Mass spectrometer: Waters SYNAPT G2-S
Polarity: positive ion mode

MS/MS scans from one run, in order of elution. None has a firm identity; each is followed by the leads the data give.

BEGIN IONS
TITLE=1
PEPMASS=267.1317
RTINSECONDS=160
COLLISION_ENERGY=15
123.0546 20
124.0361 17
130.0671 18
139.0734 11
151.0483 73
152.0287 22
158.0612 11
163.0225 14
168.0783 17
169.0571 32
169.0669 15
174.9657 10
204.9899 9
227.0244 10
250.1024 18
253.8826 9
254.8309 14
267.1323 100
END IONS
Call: [M+Na]+ of C11H20N2O4; a weak lead is hexanoylglutamine, CCCCCC(=O)NC(CCC(N)=O)C(=O)O or something close to it.

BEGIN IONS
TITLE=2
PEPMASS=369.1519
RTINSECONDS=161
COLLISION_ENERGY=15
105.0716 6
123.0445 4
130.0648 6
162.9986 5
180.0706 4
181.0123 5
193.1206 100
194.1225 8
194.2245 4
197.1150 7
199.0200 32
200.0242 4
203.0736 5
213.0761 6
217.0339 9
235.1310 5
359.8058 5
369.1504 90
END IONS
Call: Best ion formula, uncertain: C16H26NaO8+. Estimated probability 0.75.
Annotated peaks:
- 123.0445 C7H7O2+
- 193.1206 C10H18NaO2+
- 197.1150 C9H18NaO3+
- 199.0200 C6H8NaO6+
- 213.0761 C10H13O5+
- 369.1504 C16H26NaO8+ (precursor)

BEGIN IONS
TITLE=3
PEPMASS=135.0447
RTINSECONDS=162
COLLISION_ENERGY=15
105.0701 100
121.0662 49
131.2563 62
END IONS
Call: Best ion formula, uncertain: C8H7O2+. A better scan would help confirm this. Some main peaks are unassigned, so the spectrum may be mixed.

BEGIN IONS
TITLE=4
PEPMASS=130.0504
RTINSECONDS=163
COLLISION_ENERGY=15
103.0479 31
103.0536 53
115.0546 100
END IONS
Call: Best ion formula, uncertain: C5H8NO3+.

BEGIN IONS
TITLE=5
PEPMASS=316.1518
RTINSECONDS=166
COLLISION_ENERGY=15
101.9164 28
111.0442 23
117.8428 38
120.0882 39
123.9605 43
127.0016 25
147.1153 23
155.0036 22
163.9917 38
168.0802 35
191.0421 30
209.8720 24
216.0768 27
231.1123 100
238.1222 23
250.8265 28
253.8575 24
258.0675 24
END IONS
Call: Best ion formula, uncertain: C16H23NNaO4+. Another ion of the same compound would help confirm this. Some main peaks are unassigned, so the spectrum may be mixed.

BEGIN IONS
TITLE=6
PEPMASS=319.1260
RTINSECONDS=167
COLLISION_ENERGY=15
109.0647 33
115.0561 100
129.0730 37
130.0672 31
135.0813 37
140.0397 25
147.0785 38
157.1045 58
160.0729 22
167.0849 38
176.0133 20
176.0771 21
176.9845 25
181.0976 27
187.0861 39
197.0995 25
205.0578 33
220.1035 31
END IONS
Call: Ion formula C14H20N2NaO5+; adduct and structure open. A better scan would help confirm this.

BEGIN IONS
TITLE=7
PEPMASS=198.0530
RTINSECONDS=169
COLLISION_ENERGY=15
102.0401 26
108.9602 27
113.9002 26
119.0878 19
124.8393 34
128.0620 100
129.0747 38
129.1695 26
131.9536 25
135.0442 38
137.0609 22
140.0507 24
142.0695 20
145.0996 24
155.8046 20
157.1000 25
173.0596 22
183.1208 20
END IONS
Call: Best ion formula, uncertain: C10H9NNaO2+. Another ion of the same compound would help confirm this. Some main peaks are unassigned, so the spectrum may be mixed.

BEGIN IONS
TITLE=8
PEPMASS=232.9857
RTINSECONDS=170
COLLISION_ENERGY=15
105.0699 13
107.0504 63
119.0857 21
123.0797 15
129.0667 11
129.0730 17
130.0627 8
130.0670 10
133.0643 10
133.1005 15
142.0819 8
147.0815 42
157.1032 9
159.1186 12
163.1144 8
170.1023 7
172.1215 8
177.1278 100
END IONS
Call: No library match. No formula scored well.

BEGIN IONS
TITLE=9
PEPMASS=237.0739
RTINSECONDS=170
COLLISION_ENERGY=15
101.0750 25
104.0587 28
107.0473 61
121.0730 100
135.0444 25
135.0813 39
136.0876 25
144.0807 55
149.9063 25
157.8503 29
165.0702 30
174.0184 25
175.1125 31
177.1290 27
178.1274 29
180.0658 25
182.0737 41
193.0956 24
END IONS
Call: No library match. No formula scored well. Low-mass fragments fit 144.0807 C10H10N+.

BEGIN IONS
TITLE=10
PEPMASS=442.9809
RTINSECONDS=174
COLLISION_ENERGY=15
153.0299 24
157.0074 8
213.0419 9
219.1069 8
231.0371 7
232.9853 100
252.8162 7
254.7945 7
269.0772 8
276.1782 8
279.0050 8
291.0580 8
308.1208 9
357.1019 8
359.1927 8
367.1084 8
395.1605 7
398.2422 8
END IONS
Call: Reads as inorganic or metal-containing ion. A better scan would help confirm this. Estimated probability 0.78.

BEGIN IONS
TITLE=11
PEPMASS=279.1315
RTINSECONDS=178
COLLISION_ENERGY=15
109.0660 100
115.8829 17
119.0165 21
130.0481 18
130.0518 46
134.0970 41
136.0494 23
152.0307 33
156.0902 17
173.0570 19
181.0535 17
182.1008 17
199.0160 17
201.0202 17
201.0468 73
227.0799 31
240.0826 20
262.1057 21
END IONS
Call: Best ion formula, uncertain: C12H20N2NaO4+. Another ion of the same compound would help confirm this. Estimated probability 0.76.
Annotated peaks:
- 109.0660 C7H9O+
- 130.0481 C3H9NNaO3+
- 134.0970 C9H12N+
- 152.0307 C5H7NNaO3+
- 262.1057 C12H17NNaO4+ (loss of NH3)

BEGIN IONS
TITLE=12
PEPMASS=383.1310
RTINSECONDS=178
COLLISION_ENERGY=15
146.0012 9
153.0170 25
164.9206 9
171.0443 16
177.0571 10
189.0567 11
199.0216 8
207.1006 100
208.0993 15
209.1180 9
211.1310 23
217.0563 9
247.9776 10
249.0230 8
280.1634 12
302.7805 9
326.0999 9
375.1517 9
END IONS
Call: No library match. No formula scored well. Precursor loses C6H8O6 to 207.1006.

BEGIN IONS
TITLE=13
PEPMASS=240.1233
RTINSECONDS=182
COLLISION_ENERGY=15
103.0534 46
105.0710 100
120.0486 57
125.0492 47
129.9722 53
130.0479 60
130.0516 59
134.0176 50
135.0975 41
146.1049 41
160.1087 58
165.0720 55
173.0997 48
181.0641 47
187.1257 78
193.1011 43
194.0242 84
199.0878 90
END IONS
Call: Best ion formula, uncertain: C12H18NO4+. A better scan would help confirm this. Some main peaks are unassigned, so the spectrum may be mixed.

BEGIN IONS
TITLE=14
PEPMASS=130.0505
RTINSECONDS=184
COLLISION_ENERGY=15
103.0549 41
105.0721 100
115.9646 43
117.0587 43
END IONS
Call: Best ion formula, uncertain: C5H8NO3+. Some main peaks are unassigned, so the spectrum may be mixed.

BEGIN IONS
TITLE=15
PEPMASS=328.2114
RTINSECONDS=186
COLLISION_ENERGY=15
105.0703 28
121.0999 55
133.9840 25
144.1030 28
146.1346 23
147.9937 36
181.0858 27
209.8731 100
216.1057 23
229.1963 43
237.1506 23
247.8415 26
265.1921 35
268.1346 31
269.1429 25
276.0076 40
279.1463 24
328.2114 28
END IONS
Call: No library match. No formula scored well. Low-mass fragments fit 144.1030 C7H14NO2+, 105.0703 C8H9+.

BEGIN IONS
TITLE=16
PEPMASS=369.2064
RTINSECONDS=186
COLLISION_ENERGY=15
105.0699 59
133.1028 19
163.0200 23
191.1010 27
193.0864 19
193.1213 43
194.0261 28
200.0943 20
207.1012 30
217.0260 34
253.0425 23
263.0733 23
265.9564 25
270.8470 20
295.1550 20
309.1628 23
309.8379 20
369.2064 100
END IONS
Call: Best ion formula, uncertain: C23H29O4+. Some main peaks are unassigned, so the spectrum may be mixed.

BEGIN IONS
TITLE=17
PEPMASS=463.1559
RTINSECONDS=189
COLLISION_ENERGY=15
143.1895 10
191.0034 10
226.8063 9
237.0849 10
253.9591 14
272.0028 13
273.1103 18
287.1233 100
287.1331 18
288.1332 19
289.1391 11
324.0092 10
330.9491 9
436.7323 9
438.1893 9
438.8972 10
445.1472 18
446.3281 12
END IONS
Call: Likely formula C21H28O10 ([M+Na]+, ion C21H28NaO10+). A better scan would help confirm this. Estimated probability 0.91.
Annotated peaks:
- 191.0034 C2H7O10+
- 287.1233 C15H20NaO4+
- 287.1331 C10H23O9+
- 289.1391 C15H22NaO4+
- 445.1472 C21H26NaO9+ (loss of H2O)
Candidates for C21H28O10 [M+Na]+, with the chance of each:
- 0.40 gamma-CEHC glucuronide, Cc1c(OC2OC(C(=O)O)C(O)C(O)C2O)cc2c(c1C)OC(C)(CCC(=O)O)CC2
- 0.60 none of these

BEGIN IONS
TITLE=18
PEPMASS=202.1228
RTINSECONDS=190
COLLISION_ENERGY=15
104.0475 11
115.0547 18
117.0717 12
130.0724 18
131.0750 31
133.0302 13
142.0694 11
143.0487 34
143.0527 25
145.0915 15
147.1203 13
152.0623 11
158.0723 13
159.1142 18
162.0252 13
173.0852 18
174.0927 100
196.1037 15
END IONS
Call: Best ion formula, uncertain: C13H16NO+. Some main peaks are unassigned, so the spectrum may be mixed.

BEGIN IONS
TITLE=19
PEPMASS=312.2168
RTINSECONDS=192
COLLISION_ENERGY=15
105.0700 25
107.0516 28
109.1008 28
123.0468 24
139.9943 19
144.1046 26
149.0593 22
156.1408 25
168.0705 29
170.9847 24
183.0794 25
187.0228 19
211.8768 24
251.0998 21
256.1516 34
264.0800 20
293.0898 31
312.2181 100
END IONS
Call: Best ion formula, uncertain: C17H30NO4+. A better scan would help confirm this. Some main peaks are unassigned, so the spectrum may be mixed.

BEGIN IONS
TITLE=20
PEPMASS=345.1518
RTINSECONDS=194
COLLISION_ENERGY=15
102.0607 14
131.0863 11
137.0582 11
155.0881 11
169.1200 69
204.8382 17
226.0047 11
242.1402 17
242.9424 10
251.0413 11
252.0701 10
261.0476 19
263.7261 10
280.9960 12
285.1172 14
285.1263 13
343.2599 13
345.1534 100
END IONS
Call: Best ion formula, uncertain: C14H26NaO8+. A better scan would help confirm this.

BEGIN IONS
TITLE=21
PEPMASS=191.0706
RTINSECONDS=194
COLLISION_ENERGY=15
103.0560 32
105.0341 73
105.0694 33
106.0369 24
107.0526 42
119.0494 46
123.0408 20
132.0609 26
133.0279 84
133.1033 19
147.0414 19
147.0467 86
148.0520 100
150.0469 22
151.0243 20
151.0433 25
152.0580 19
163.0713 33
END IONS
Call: Ion formula C11H11O3+; adduct and structure open. Some main peaks are unassigned, so the spectrum may be mixed.

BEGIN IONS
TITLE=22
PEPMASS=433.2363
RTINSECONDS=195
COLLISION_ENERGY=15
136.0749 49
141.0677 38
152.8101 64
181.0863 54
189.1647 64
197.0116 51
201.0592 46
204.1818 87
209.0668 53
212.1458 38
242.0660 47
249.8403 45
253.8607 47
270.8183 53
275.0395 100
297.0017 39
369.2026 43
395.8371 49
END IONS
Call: Best ion formula, uncertain: C20H37N2O6S+. A better scan would help confirm this.

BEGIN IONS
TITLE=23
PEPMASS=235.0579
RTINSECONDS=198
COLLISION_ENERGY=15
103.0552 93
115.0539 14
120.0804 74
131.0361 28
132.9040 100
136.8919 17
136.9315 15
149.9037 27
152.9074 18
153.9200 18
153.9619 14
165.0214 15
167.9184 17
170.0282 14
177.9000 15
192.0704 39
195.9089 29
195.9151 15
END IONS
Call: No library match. No formula scored well. Low-mass fragments fit 103.0552 C8H7+.

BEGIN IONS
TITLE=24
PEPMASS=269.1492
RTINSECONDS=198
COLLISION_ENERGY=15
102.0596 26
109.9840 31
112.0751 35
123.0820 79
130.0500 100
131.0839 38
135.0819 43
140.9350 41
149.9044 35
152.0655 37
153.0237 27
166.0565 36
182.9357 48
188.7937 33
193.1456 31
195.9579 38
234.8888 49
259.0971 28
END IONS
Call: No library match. No formula scored well. Low-mass fragments fit 130.0500 C5H8NO3+.

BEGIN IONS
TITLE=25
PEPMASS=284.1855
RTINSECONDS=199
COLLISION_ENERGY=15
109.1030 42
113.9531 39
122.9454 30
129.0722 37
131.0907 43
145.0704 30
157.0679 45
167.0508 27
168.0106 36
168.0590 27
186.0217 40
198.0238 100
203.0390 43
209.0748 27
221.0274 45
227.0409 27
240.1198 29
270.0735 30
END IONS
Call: Best ion formula, uncertain: C15H26NO4+. A better scan would help confirm this. Some main peaks are unassigned, so the spectrum may be mixed.
